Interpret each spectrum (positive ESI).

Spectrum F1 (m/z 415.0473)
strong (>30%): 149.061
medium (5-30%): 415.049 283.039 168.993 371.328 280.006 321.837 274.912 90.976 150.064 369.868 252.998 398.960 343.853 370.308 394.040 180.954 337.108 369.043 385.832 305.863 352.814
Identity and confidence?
Likely formula C15H15ClN4O6S ([M+H]+, ion C15H16ClN4O6S+). It comes off at 11.9 min.

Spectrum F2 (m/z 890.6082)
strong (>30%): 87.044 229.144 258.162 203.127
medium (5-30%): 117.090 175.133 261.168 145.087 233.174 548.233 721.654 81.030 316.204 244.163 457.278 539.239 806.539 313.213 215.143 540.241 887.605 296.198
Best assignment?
By mass alone: 145.087 C7H13O3+, 87.044 C4H7O2+. Formula: undetermined. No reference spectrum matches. It comes off at 9.5 min.

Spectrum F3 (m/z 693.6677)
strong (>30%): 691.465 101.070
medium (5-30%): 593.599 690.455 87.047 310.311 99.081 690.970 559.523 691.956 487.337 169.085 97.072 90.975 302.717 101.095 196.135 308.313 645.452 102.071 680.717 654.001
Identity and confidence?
By mass alone: 101.070 C4H9N2O+, 99.081 C6H11O+. Formula: undetermined. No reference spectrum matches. It comes off at 10.9 min.

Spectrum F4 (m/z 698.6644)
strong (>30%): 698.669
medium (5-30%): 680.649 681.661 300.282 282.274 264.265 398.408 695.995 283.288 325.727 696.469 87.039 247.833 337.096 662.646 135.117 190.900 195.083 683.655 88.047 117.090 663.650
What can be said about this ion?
Ion formula probably C43H88NO5+. It comes off at 9.5 min.

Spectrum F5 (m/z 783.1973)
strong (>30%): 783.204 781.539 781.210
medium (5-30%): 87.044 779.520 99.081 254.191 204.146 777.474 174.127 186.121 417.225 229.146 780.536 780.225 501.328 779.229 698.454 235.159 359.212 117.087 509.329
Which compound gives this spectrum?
By mass alone: 174.127 C12H16N+, 99.081 C6H11O+, 87.044 C4H7O2+. Formula: undetermined. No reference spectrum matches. It comes off at 9.6 min.

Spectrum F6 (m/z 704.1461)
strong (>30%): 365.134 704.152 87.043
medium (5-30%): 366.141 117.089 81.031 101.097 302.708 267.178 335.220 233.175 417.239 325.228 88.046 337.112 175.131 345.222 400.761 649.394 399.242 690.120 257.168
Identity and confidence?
By mass alone: 101.097 C6H13O+, 87.043 C4H7O2+. Formula: undetermined. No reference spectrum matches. It comes off at 10.4 min.

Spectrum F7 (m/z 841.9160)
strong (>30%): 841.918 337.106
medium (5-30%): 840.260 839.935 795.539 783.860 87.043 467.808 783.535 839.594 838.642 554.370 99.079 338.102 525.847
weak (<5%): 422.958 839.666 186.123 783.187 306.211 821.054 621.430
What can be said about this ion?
By mass alone: 87.043 C4H7O2+. Formula: undetermined. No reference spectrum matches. It comes off at 9.6 min.

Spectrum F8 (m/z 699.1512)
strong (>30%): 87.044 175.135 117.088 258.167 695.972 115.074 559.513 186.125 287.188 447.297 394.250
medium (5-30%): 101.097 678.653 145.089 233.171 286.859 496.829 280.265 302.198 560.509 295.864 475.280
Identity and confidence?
By mass alone: 101.097 C6H13O+, 87.044 C4H7O2+. Formula: undetermined. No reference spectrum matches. It comes off at 10.5 min.

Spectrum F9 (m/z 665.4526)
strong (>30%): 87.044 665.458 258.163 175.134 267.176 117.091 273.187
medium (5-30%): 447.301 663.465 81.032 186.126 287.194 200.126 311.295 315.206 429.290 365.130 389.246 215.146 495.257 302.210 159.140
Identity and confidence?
By mass alone: 117.091 C6H13O2+, 87.044 C4H7O2+. Formula: undetermined. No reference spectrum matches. It comes off at 10.1 min.

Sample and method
Species: Homo sapiens
Instrument: maXis
Material: feces
Study: Danone fermentation study
